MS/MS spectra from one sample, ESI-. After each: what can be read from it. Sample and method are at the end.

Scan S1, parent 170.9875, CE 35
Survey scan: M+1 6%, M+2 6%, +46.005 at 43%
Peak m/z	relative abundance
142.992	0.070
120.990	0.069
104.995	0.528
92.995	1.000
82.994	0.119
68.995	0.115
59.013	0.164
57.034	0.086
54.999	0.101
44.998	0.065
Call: Ion formula probably C5F5O-. Eluted at 12.0 min.

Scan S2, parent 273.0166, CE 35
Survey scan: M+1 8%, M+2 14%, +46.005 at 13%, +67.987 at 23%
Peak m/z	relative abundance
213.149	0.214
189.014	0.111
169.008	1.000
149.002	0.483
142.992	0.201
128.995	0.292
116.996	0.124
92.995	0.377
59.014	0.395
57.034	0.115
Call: Unknown. Eluted at 12.1 min.

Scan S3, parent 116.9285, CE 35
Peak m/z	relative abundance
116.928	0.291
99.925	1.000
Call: Reads as inorganic or metal-containing ion. A better scan would help confirm this. Eluted at 12.1 min.

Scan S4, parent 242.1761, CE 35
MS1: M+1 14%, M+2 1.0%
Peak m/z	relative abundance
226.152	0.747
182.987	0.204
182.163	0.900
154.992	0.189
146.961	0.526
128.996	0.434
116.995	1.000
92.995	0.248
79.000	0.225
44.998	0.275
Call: Ion formula C13H24NO3-; adduct and structure open. A better scan would help confirm this. Much of the strong signal is not assigned to this ion. Eluted at 12.2 min.

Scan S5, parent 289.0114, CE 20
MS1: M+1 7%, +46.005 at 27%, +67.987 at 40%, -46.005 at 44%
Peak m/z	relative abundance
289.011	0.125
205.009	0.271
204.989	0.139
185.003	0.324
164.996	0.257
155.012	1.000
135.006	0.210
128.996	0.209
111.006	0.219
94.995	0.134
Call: Unknown. Eluted at 12.2 min.

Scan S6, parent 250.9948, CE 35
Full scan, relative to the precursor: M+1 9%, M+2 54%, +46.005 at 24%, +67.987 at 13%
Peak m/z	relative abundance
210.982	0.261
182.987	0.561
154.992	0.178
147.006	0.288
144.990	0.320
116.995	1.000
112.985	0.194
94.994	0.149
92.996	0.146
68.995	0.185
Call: Ion formula probably C7H2F7O2-. Eluted at 12.2 min.

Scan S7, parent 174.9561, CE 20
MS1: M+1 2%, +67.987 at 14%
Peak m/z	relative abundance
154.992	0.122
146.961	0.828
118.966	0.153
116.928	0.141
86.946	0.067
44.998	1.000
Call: Reads as inorganic or metal-containing ion. Eluted at 12.3 min.

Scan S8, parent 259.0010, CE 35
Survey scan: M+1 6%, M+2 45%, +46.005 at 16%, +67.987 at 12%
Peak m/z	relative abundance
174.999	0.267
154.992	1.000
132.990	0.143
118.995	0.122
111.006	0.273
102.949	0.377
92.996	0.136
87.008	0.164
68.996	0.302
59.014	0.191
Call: Unassigned. Eluted at 12.3 min.

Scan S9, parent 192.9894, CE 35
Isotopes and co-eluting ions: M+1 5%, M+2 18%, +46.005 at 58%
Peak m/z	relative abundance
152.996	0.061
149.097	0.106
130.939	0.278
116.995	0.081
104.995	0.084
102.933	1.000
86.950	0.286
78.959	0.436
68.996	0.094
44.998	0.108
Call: Ion formula probably C5F7-. Another ion of the same compound would help confirm this. Much of the strong signal is not assigned to this ion. Eluted at 12.3 min.

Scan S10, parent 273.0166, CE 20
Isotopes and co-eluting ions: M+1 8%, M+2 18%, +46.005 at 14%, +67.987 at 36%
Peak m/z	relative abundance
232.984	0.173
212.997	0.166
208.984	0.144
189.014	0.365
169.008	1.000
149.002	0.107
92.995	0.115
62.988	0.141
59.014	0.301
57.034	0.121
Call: No annotation. Eluted at 12.4 min.

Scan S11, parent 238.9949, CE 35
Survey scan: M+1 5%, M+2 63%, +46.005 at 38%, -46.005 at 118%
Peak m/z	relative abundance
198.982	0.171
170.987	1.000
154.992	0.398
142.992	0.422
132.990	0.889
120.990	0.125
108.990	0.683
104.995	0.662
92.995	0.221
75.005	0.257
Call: Ion formula probably C6H2F7O2-. Eluted at 12.4 min.

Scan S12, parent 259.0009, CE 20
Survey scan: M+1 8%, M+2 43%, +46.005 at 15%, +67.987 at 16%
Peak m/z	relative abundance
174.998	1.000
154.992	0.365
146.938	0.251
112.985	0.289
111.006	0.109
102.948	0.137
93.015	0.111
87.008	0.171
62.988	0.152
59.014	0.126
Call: Unassigned. Eluted at 12.4 min.

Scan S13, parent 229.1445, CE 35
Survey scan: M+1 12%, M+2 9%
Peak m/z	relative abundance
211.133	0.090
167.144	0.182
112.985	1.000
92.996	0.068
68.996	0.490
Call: Ion formula C12H21O4-; adduct and structure open. Much of the strong signal is not assigned to this ion. Eluted at 12.4 min.

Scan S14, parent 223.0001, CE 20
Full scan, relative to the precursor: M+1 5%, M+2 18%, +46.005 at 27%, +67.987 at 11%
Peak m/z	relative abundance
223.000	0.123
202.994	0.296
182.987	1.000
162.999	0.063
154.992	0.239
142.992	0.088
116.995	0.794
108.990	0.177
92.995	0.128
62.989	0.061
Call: Neutral losses: HF to 202.994. Likely formula C6H3F7O ([M-H]-, ion C6H2F7O-). Eluted at 12.4 min.

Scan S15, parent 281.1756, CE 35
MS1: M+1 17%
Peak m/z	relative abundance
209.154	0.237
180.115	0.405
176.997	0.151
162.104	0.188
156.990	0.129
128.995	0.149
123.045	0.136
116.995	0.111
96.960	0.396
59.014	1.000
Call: Likely formula C16H26O4 ([M-H]-, ion C16H25O4-). Eluted at 12.5 min.

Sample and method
Organism: Homo sapiens
Acquired on: Thermo Orbitrap Fusion Lumos Tribrid
Preparation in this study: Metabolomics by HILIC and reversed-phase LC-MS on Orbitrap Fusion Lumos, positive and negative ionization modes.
Sample: treatment: rapamycin (mTOR inhibitor); material: CAR-T cells; method: reversed-phase negative mode; health: leukemia, short-term responder to CD19 CAR T therapy
Project: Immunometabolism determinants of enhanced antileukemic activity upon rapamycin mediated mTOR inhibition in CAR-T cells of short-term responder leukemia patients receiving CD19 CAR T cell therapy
